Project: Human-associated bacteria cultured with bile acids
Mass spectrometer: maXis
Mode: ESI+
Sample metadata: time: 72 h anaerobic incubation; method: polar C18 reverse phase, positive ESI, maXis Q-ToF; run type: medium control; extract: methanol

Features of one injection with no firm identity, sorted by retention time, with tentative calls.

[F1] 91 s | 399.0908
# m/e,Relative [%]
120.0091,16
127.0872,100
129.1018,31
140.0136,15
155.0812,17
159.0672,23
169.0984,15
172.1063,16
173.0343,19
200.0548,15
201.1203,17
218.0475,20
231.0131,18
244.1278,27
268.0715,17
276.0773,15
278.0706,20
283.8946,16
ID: Small ions: 127.0872 C6H11N2O+.

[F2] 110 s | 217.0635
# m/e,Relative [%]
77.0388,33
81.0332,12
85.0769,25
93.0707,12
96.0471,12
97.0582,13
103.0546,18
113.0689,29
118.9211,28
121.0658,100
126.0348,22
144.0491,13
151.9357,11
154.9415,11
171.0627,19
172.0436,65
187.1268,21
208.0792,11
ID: Ion formula probably C8H13N2O3S+. A better scan would help confirm this.

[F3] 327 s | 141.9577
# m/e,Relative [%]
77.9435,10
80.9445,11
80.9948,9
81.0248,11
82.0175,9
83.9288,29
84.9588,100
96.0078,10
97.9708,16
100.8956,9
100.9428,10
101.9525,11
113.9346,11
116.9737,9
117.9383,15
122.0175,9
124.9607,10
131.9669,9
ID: Likely inorganic or metal-containing ion.

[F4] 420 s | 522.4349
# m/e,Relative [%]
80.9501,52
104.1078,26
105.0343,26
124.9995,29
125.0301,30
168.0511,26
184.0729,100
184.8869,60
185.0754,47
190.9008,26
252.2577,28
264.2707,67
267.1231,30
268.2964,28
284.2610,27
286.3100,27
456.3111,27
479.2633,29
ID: Small ions: 104.1078 C5H14NO+. Possible markers: 104.1078 (choline).
